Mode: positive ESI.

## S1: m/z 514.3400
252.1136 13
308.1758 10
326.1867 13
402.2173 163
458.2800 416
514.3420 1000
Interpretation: Unknown. Elutes at 34.3 min.

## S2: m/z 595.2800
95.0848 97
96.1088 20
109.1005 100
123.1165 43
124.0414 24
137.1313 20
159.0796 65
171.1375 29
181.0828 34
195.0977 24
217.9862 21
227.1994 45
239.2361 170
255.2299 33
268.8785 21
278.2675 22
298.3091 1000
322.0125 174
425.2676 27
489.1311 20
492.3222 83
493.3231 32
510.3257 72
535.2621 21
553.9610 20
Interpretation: By mass alone: 109.1005 C8H13+, 95.0848 C7H11+. Elutes at 34.1 min.

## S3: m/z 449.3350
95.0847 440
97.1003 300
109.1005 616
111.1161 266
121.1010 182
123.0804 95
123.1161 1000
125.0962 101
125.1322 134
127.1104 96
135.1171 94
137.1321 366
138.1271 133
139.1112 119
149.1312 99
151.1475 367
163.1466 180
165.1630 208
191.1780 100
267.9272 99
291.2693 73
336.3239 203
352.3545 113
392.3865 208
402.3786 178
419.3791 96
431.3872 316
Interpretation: By mass alone: 165.1630 C12H21+, 163.1466 C12H19+, 151.1475 C11H19+, 149.1312 C11H17+, 138.1271 C9H16N+, 137.1321 C10H17+, 135.1171 C10H15+, 125.1322 C9H17+, 125.0962 C8H13O+, 123.1161 C9H15+, 123.0804 C8H11O+, 121.1010 C9H13+, 111.1161 C8H15+, 109.1005 C8H13+, 97.1003 C7H13+, 95.0847 C7H11+. Elutes at 33.7 min.

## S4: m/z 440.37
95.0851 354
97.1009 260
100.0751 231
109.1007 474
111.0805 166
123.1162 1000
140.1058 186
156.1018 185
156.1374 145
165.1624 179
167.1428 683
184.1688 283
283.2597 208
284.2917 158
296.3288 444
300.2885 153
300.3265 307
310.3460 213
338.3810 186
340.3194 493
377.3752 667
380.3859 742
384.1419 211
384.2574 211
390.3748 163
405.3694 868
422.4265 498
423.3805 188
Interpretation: By mass alone: 167.1428 C11H19O+, 165.1624 C12H21+, 156.1018 C8H14NO2+, 123.1162 C9H15+, 111.0805 C7H11O+, 109.1007 C8H13+, 97.1009 C7H13+, 95.0851 C7H11+. Elutes at 34.1 min.

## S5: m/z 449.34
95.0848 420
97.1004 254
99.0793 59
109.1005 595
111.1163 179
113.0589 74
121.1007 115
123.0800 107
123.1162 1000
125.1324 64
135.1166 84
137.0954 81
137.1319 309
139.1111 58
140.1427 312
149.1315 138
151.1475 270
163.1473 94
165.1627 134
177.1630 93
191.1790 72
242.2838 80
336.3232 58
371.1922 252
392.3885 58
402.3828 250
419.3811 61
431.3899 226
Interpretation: By mass alone: 165.1627 C12H21+, 163.1473 C12H19+, 151.1475 C11H19+, 149.1315 C11H17+, 140.1427 C9H18N+, 137.1319 C10H17+, 135.1166 C10H15+, 125.1324 C9H17+, 123.1162 C9H15+, 121.1007 C9H13+, 111.1163 C8H15+, 109.1005 C8H13+, 97.1004 C7H13+, 95.0848 C7H11+. Elutes at 34.9 min.

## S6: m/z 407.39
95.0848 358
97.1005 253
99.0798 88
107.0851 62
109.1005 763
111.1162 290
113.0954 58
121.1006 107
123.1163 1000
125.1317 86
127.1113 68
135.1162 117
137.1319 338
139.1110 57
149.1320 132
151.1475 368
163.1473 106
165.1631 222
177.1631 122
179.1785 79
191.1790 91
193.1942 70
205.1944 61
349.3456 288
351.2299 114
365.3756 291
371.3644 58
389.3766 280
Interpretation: By mass alone: 165.1631 C12H21+, 163.1473 C12H19+, 151.1475 C11H19+, 149.1320 C11H17+, 137.1319 C10H17+, 135.1162 C10H15+, 125.1317 C9H17+, 123.1163 C9H15+, 121.1006 C9H13+, 111.1162 C8H15+, 109.1005 C8H13+, 107.0851 C8H11+, 97.1005 C7H13+, 95.0848 C7H11+. Elutes at 34.2 min.

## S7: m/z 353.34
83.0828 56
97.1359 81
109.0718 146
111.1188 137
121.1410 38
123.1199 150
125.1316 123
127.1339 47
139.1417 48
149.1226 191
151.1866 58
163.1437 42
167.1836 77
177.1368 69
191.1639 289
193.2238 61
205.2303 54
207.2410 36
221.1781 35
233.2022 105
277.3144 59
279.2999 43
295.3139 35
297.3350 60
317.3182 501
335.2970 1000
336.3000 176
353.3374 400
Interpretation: By mass alone: 125.1316 C9H17+. Elutes at 33.6 min.

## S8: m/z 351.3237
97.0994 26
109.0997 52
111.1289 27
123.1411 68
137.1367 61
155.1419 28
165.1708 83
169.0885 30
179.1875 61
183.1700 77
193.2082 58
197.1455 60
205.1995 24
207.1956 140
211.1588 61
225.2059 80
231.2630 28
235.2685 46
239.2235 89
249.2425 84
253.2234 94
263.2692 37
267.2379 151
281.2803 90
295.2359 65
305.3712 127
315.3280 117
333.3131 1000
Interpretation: Not annotated. Elutes at 34.4 min.

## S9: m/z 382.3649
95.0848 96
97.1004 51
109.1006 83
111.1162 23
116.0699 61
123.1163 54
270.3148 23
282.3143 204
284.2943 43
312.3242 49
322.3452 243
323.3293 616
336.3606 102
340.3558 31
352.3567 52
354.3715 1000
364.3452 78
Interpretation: By mass alone: 123.1163 C9H15+, 116.0699 C5H10NO2+, 109.1006 C8H13+, 97.1004 C7H13+, 95.0848 C7H11+. Elutes at 34.2 min.

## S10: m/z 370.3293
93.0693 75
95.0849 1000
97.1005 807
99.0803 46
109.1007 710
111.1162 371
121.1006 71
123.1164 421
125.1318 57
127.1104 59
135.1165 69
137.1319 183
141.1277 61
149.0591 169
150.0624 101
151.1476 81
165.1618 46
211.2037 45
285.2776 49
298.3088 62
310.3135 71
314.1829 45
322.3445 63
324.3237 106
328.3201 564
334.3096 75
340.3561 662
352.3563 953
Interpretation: By mass alone: 151.1476 C11H19+, 141.1277 C9H17O+, 137.1319 C10H17+, 135.1165 C10H15+, 125.1318 C9H17+, 123.1164 C9H15+, 121.1006 C9H13+, 111.1162 C8H15+, 109.1007 C8H13+, 97.1005 C7H13+, 95.0849 C7H11+, 93.0693 C7H9+. Elutes at 33.0 min.

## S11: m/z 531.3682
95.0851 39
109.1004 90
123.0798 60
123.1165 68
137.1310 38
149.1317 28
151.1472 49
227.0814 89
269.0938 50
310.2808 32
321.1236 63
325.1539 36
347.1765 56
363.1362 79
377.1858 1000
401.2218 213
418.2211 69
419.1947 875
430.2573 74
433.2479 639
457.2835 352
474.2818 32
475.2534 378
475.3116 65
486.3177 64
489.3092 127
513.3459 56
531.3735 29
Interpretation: By mass alone: 123.1165 C9H15+, 109.1004 C8H13+. Elutes at 34.7 min.

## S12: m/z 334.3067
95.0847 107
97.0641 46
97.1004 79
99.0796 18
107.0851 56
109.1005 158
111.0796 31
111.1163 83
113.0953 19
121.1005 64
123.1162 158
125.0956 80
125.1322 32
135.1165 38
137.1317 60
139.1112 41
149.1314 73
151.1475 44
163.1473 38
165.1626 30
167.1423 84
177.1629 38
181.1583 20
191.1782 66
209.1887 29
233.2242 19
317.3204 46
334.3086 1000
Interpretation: By mass alone: 125.1322 C9H17+, 123.1162 C9H15+, 121.1005 C9H13+, 111.1163 C8H15+, 109.1005 C8H13+, 107.0851 C8H11+, 97.1004 C7H13+, 95.0847 C7H11+. Elutes at 33.8 min.

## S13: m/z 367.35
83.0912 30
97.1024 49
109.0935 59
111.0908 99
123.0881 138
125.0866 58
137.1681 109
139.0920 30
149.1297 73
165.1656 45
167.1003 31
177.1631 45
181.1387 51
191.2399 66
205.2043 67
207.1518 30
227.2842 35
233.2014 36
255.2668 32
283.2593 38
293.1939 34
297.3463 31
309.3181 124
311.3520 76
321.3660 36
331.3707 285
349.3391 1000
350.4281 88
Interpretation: By mass alone: 111.0908 C6H11N2+. Elutes at 34.5 min.

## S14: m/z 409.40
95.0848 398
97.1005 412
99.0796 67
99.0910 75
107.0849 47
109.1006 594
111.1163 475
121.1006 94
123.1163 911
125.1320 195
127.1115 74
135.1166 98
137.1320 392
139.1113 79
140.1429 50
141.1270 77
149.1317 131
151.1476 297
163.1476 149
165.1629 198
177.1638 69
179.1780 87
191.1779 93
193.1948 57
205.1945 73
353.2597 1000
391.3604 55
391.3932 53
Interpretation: By mass alone: 165.1629 C12H21+, 163.1476 C12H19+, 151.1476 C11H19+, 149.1317 C11H17+, 141.1270 C9H17O+, 137.1320 C10H17+, 135.1166 C10H15+, 127.1115 C8H15O+, 125.1320 C9H17+, 123.1163 C9H15+, 121.1006 C9H13+, 111.1163 C8H15+, 109.1006 C8H13+, 99.0910 C5H11N2+, 97.1005 C7H13+, 95.0848 C7H11+. Elutes at 34.1 min.

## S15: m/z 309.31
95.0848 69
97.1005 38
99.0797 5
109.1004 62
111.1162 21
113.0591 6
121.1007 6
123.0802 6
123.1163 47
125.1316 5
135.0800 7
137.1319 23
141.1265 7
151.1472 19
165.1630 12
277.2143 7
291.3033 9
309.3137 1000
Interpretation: By mass alone: 109.1004 C8H13+, 97.1005 C7H13+, 95.0848 C7H11+. Elutes at 33.7 min.

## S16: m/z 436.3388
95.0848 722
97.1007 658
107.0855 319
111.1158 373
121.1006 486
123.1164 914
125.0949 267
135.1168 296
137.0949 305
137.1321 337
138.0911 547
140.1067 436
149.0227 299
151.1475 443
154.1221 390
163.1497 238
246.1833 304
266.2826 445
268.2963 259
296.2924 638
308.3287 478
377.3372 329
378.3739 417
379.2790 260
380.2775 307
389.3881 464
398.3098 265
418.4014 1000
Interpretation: By mass alone: 151.1475 C11H19+, 140.1067 C8H14NO+, 138.0911 C8H12NO+, 137.1321 C10H17+, 135.1168 C10H15+, 123.1164 C9H15+, 121.1006 C9H13+, 111.1158 C8H15+, 107.0855 C8H11+, 97.1007 C7H13+, 95.0848 C7H11+. Elutes at 33.4 min.

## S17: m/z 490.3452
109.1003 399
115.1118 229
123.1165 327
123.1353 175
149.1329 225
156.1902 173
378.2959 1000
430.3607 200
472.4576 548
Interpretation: By mass alone: 123.1165 C9H15+, 115.1118 C7H15O+, 109.1003 C8H13+. Elutes at 34.8 min.

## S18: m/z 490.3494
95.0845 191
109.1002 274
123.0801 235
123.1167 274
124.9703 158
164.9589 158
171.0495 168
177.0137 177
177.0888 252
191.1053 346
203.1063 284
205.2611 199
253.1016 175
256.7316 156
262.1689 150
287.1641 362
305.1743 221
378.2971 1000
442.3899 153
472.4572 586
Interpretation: By mass alone: 123.1167 C9H15+, 109.1002 C8H13+, 95.0845 C7H11+. Elutes at 33.5 min.

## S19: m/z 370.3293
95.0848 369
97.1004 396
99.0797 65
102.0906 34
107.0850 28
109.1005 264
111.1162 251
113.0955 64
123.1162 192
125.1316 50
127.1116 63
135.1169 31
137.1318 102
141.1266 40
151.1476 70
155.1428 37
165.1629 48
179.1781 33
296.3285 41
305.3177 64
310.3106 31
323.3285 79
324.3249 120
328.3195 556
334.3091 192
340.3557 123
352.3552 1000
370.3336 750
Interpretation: By mass alone: 151.1476 C11H19+, 137.1318 C10H17+, 127.1116 C8H15O+, 123.1162 C9H15+, 111.1162 C8H15+, 109.1005 C8H13+, 97.1004 C7H13+, 95.0848 C7H11+. Elutes at 34.2 min.

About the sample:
Organism: Homo sapiens
MS platform: LTQ Orbitrap Velos
Preparation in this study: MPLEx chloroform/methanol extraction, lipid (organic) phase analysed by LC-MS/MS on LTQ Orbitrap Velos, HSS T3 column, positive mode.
This injection: time: 48 h; extract: MPLEx chloroform phase (lipids); material: primary human microvascular endothelial cells; treatment: icMERS-CoV infection; method: lipidomics, positive mode, HSS T3 column, LTQ Orbitrap Velos
Data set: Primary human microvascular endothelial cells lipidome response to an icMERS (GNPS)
